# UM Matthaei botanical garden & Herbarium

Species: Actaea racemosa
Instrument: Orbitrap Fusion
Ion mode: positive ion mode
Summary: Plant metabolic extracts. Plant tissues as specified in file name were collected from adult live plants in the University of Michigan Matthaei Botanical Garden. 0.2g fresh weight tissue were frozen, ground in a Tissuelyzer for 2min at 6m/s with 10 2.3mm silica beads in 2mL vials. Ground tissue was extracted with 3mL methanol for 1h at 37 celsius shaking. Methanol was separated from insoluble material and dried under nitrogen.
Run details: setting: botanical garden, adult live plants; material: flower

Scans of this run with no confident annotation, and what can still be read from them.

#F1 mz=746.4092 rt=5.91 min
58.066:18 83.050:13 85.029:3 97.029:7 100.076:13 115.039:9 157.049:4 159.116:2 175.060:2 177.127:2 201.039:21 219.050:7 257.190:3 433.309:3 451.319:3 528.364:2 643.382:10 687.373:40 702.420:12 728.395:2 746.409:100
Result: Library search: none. Ranked ion formulas (unconfirmed): C33H65NO15P+ (score 0.55, explains 100%); C40H60NO12+ (score 0.38, explains 97%). The first would be C33H64NO15P as [M+H]+. Under C33H65NO15P+: fragments: 728.395 C33H63NO14P+, 702.420 C32H65NO13P+, 687.373 C31H60O14P+, 643.382 C30H60O12P+, 451.319 C23H48O6P+, 433.309 C23H46O5P+, 257.190 C18H25O+, 219.050 C8H11O7+, 177.127 C12H17O+, 175.060 C7H11O5+, 157.049 C7H9O4+, 115.039 C5H7O3+, 100.076 C5H10NO+, 97.029 C5H5O2+, 85.029 C4H5O2+, 83.050 C5H7O+, 58.066 C3H8N+. Precursor loses CO2 to 702.420.

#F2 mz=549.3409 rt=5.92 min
61.029:9[C2H5O2+] 73.029:95[C3H5O2+] 95.086:21[C7H11+] 107.086:11[C8H11+] 113.060:17[C6H9O2+] 115.039:23[C5H7O3+] 133.101:10[C10H13+] 137.096:9[C9H13O+] 145.101:14[C11H13+] 159.117:15 173.132:14[C13H17+] 177.127:19[C12H17O+] 197.133:11[C15H17+] 199.148:12[C15H19+] 217.158:9[C15H21O+] 243.210:12[C18H27+] 253.195:71[C19H25+] 271.205:89[C19H27O+] 287.200:18[C19H27O2+] 289.216:40[C19H29O2+] 337.252:10[C24H33O+] 345.257:10 355.262:13[C24H35O2+] 363.267:38 381.278:100[C26H37O2+] 399.289:38[C26H39O3+] 417.299:11[C26H41O4+] 549.342:58[precursor]
Result: Ion formula probably C31H49O8+. (p = 0.78)

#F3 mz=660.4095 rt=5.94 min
95.086:1[C7H11+] 100.076:4[C5H10NO+] 121.101:1 128.071:2[C6H10NO2+] 149.096:6[C10H13O+] 251.179:2[C19H23+] 269.189:2[C19H25O+] 335.236:1[C24H31O+] 353.248:1[C24H33O2+] 377.247:4[C26H33O2+] 379.263:2[C26H35O2+] 395.257:3[C26H35O3+] 413.267:1 415.299:2 433.310:3[C30H41O2+] 451.320:4[C30H43O3+] 474.336:3[C29H46O5+•] 492.346:4[C32H46NO3+] 503.300:3[C29H43O7+] 510.356:2 545.311:1[C31H45O8+] 547.325:1[C31H47O8+] 583.362:5[C35H51O7+ loss of C2H7NO2] 600.388:2[C35H54NO7+ loss of C2H4O2] 601.373:18[C35H53O8+ loss of C2H5NO] 642.399:18[C37H56NO8+ loss of H2O] 660.410:100[precursor]
Result: Ion formula probably C37H58NO9+. (p = 0.75)

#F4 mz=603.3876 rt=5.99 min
73.029:33[C3H5O2+] 95.086:25[C7H11+] 107.086:11[C8H11+] 109.101:13[C8H13+] 115.039:13[C5H7O3+] 121.101:15 133.101:13[C10H13+] 135.117:11[C10H15+] 147.117:12[C11H15+] 149.096:17[C10H13O+] 159.116:13 161.132:13[C12H17+] 173.132:13[C13H17+] 209.153:15[C13H21O2+] 213.164:11[C16H21+] 243.211:16[C18H27+] 253.195:45[C19H25+] 271.205:64[C19H27O+] 289.216:38[C19H29O2+] 365.284:16[C26H37O+] 381.279:19[C26H37O2+] 383.293:12[C26H39O2+] 417.315:11 435.325:46[C30H43O2+] 453.336:50[C30H45O3+] 471.345:21[C30H47O4+] 585.379:14[C35H53O7+ loss of H2O] 603.388:100[precursor]
Result: C35H55O8+; most likely C35H54O8 as [M+H]+. No structure assigned. (p = 0.79)

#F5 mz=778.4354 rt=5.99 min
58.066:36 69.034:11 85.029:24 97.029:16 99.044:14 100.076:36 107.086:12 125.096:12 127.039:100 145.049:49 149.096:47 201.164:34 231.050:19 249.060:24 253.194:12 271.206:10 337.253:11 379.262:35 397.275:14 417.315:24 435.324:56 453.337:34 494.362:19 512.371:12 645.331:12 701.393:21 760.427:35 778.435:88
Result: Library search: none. No confident formula. Precursor loses H2O to 760.427. Small ions: 107.086 C8H11+, 100.076 C5H10NO+, 99.044 C5H7O2+, 97.029 C5H5O2+, 85.029 C4H5O2+, 69.034 C4H5O+, 58.066 C3H8N+.

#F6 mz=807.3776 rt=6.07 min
69.034:5[C4H5O+] 85.029:4[C4H5O2+] 87.008:10[C3H3O3+] 97.029:41[C5H5O2+] 115.039:24[C5H7O3+] 201.039:100 241.195:5[C18H25+] 309.220:5[C20H30NaO+] 377.248:6[C26H33O2+] 449.305:8 467.315:8 485.325:6
Result: C39H60NaO16+; most likely C39H60O16 as [M+Na]+. No structure assigned. Another ion of the same compound would help confirm this. (p = 0.75)

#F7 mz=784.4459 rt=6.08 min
69.070:5[C5H9+] 73.029:10[C3H5O2+] 95.086:11[C7H11+] 97.065:12[C6H9O+] 107.086:10[C8H11+] 109.101:9[C8H13+] 123.080:4[C8H11O+] 125.096:14[C8H13O+] 149.096:7[C10H13O+] 177.127:10[C12H17O+] 179.143:4[C12H19O+] 187.148:5 191.143:17[C13H19O+] 239.179:9[C18H23+] 241.194:10[C18H25+] 257.190:6[C18H25O+] 259.206:10[C18H27O+] 363.267:14[C26H35O+] 381.278:27[C26H37O2+] 399.290:8[C26H39O3+] 417.314:19[C30H41O+] 435.325:53[C30H43O2+] 453.336:15[C30H45O3+] 521.324:6 531.331:100[C31H47O7+] 539.336:21 557.344:7 585.378:12[C35H53O7+]
Result: Ion formula probably C40H66NO14+. A better scan would help confirm this. (p = 0.76)

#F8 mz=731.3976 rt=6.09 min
95.086:33[C7H11+] 97.029:22[C5H5O2+] 107.086:10[C8H11+] 109.101:12[C8H13+] 115.039:28[C5H7O3+] 121.101:11 123.117:9[C9H15+] 125.096:10[C8H13O+] 145.101:16[C11H13+] 149.096:100[C10H13O+] 159.117:9 175.148:8[C13H19+] 199.148:8[C15H19+] 201.039:35 201.163:15[C15H21+] 219.050:12[C8H11O7+] 253.195:30[C19H25+] 271.206:9[C19H27O+] 311.236:9[C22H31O+] 363.267:10 381.278:25[C26H37O2+] 399.289:22[C26H39O3+] 417.314:30[C30H41O+] 435.325:86[C30H43O2+] 453.335:61[C30H45O3+] 653.366:9[C38H53O9+ loss of C2H6O3] 671.377:13[C38H55O10+ loss of C2H4O2] 731.398:12[precursor]
Result: Ion formula probably C40H59O12+. (p = 0.75)

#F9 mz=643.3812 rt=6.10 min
73.029:8[C3H5O2+] 81.070:4[C6H9+] 83.050:11[C5H7O+] 95.049:6[C6H7O+] 95.086:11[C7H11+] 107.086:13[C8H11+] 109.065:7[C7H9O+] 109.101:10[C8H13+] 115.039:5[C5H7O3+] 119.086:4[C9H11+] 121.101:6 123.117:4[C9H15+] 133.101:7[C10H13+] 145.101:5[C11H13+] 149.096:4[C10H13O+] 159.117:5 177.127:7[C12H17O+] 237.164:4[C18H21+] 239.179:4[C18H23+] 379.262:4 415.299:16[C28H40NaO+] 433.309:37[C28H42NaO2+] 451.320:54 475.320:6 493.331:12 565.350:4 583.362:63[C33H52NaO7+ loss of C2H4O2] 643.381:100[precursor]
Result: C35H56NaO9+; most likely C35H56O9 as [M+Na]+. No structure assigned. A better scan would help confirm this. (p = 0.92).
Ranked candidates for C35H56O9 [M+Na]+: CC(=O)OC1CC2C3(C)CCC(OC(=O)CC(=O)O)C(C)(C)C3CCC2(C)C2(C)CCC(O)(C3(C)CCC(C(C)(C)O)O3)C12 0.22 | other 0.78

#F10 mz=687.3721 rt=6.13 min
69.034:7[C4H5O+] 85.029:47[C4H5O2+] 87.008:11[C3H3O3+] 95.086:13[C7H11+] 97.029:37[C5H5O2+] 105.019:11[C3H5O4+] 109.101:6[C8H13+] 115.039:58[C5H7O3+] 123.080:6[C8H11O+] 125.096:8[C8H13O+] 145.101:6[C11H13+] 165.091:11[C10H13O2+] 171.028:9[C7H7O5+] 173.132:6[C13H17+] 187.148:7 201.039:100 201.163:7[C15H21+] 219.050:67[C8H11O7+] 251.179:11[C19H23+] 321.257:6[C24H33+] 361.252:6[C26H33O+] 379.261:10 415.300:8[C30H39O+] 433.310:53[C30H41O2+] 451.320:65[C30H43O3+] 469.330:16[C30H45O4+] 669.358:7 687.372:41[precursor]
Result: Ion formula probably C38H55O11+. (p = 0.76)

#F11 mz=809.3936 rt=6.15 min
69.034:6[C4H5O+] 85.029:4[C4H5O2+] 87.008:10[C3H3O3+] 97.029:40[C5H5O2+] 115.039:22[C5H7O3+] 183.028:4[C8H7O5+] 201.039:100 239.179:7[C18H23+] 241.194:5[C18H25+] 379.262:7[C26H35O2+] 397.274:6[C26H37O3+] 469.331:5[C30H45O4+]
Result: Ion formula probably C41H61O16+. A better scan would help confirm this. (p = 0.71)

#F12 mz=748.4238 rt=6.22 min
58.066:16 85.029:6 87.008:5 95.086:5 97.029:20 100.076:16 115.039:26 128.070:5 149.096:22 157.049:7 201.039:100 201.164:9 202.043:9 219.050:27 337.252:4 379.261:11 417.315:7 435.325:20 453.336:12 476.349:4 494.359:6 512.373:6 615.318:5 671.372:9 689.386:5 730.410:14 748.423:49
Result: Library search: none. Ranked ion formulas (unconfirmed): C47H58NO7+ (score 0.15, explains 96%). Small ions: 115.039 C5H7O3+, 100.076 C5H10NO+, 97.029 C5H5O2+, 87.008 C3H3O3+, 85.029 C4H5O2+, 58.066 C3H8N+.

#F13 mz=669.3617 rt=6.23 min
85.029:24[C4H5O2+] 87.008:10[C3H3O3+] 95.086:9[C7H11+] 97.029:29[C5H5O2+] 105.018:9[C3H5O4+] 115.039:52[C5H7O3+] 149.096:5[C10H13O+] 169.101:6[C13H13+] 171.028:6[C7H7O5+] 199.148:5[C15H19+] 201.039:100 209.132:4[C16H17+] 219.050:60[C8H11O7+] 251.179:18[C19H23+] 363.267:5 377.246:5[C24H34NaO2+] 418.286:7 433.310:29 451.320:21 669.361:19[precursor]
Result: Ion formula probably C36H54NaO10+. Another ion of the same compound would help confirm this. (p = 0.73)

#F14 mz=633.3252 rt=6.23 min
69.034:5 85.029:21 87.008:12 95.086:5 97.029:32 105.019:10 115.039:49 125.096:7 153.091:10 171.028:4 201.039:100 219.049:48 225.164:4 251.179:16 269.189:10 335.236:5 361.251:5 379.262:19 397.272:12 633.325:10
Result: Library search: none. Ranked ion formulas (unconfirmed): C27H54O14P+ (score 0.22, explains 100%). Small ions: 115.039 C5H7O3+, 105.019 C3H5O4+, 97.029 C5H5O2+, 95.086 C7H11+, 87.008 C3H3O3+, 85.029 C4H5O2+.

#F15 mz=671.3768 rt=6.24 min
69.034:6[C4H5O+] 85.029:30[C4H5O2+] 87.008:11[C3H3O3+] 95.086:21[C7H11+] 97.029:30[C5H5O2+] 105.018:9[C3H5O4+] 107.086:6[C8H11+] 115.039:52[C5H7O3+] 119.086:6[C9H11+] 121.101:7 145.101:13[C11H13+] 159.117:6 161.132:6[C12H17+] 171.028:7[C7H7O5+] 171.117:7[C13H15+] 173.132:6[C13H17+] 187.148:9 201.039:100 201.163:13[C15H21+] 219.050:60[C8H11O7+] 233.153:11[C15H21O2+] 253.195:18[C19H25+] 273.185:6[C18H25O2+] 417.315:13[C30H41O+] 435.325:40[C30H43O2+] 453.335:11[C30H45O3+] 627.388:6[C37H55O8+ loss of CO2] 671.378:49[precursor]
Result: Ion formula probably C38H55O10+. Another ion of the same compound would help confirm this. (p = 0.62)

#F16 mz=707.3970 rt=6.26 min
69.034:4[C4H5O+] 85.029:30[C4H5O2+] 87.008:8[C3H3O3+] 95.086:7[C7H11+] 97.029:27[C5H5O2+] 105.018:10[C3H5O4+] 107.086:5[C8H11+] 115.039:52[C5H7O3+] 121.101:7 125.096:6[C8H13O+] 149.096:11[C10H13O+] 171.029:7[C7H7O5+] 173.132:6[C13H17+] 187.147:4 199.148:5[C15H19+] 201.039:100 201.164:7[C15H21+] 219.050:76[C8H11O7+] 253.194:10[C19H25+] 271.205:11[C19H27O+] 381.278:16[C26H37O2+] 395.294:5[C27H39O2+] 399.289:5[C26H39O3+] 435.324:15 453.332:13 617.330:6[C34H49O10+ loss of C4H10O2] 689.387:6[C38H57O11+ loss of H2O] 707.400:8[precursor]
Result: C38H59O12+; most likely C38H58O12 as [M+H]+. No structure assigned. Likely class: Steroids and steroid derivatives. (p = 0.88).
Ranked candidates for C38H58O12 [M+H]+: CC1C2OC(C)(C)C(O)C2(O)OC2CC3(C)C4CCC5C(C)(C)C(OC6OCC(O)C(O)C6OC(=O)CC(=O)O)CCC56CC46CCC3(C)C21 0.09 | CC1CC2OC3(OC2C(C)(C)O)C1C1(C)CCC24CC25CCC(OC2OCC(O)C(O)C2OC(=O)CC(=O)O)C(C)(C)C5CCC4C1(C)C3O (in silico) 0.07 | other 0.84

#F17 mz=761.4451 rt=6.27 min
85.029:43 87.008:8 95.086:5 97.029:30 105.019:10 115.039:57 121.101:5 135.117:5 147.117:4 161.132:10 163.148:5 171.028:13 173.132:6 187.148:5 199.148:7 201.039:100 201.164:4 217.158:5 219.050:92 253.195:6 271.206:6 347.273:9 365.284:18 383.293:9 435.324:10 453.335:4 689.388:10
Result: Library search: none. No confident formula. Small ions: 163.148 C12H19+, 161.132 C12H17+, 115.039 C5H7O3+, 105.019 C3H5O4+, 97.029 C5H5O2+, 87.008 C3H3O3+, 85.029 C4H5O2+.

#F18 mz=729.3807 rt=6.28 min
115.039:2[C5H7O3+] 201.039:4 219.050:3[C8H11O7+] 415.299:2 433.309:4 451.320:3 475.318:3[C30H44NaO3+] 493.329:3[C30H46NaO4+] 511.342:1 595.319:1 607.361:2 613.334:1[C33H50NaO9+] 625.370:2[C35H54NaO8+] 667.380:6[C37H56NaO9+ loss of CH2O3] 669.360:2[C36H54NaO10+ loss of C2H4O2] 685.391:16[C37H58NaO10+ loss of CO2] 711.370:17[C38H56NaO11+ loss of H2O] 729.380:100[precursor]
Result: C38H58NaO12+; most likely C38H58O12 as [M+Na]+. No structure assigned. (p = 0.80).
Ranked candidates for C38H58O12 [M+Na]+: CC1C2OC(C)(C)C(O)C2(O)OC2CC3(C)C4CCC5C(C)(C)C(OC6OCC(O)C(O)C6OC(=O)CC(=O)O)CCC56CC46CCC3(C)C21 0.18 | other 0.82

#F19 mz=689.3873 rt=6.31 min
69.034:5[C4H5O+] 85.029:28[C4H5O2+] 87.008:8[C3H3O3+] 95.086:10[C7H11+] 97.029:27[C5H5O2+] 105.018:8[C3H5O4+] 107.086:6[C8H11+] 109.101:5[C8H13+] 115.039:50[C5H7O3+] 121.101:6 133.101:7[C10H13+] 147.117:5[C11H15+] 149.096:8[C10H13O+] 161.132:6[C12H17+] 171.029:9[C7H7O5+] 173.132:5[C13H17+] 187.148:5 201.039:100 219.050:70[C8H11O7+] 253.194:15[C19H25+] 271.205:13[C19H27O+] 381.278:9[C26H37O2+] 399.288:6[C26H39O3+] 417.316:5[C30H41O+] 435.325:20[C30H43O2+] 453.335:18[C30H45O3+] 671.379:7[C38H55O10+ loss of H2O] 689.389:35[precursor]
Result: Ion formula probably C38H57O11+. (p = 0.51)
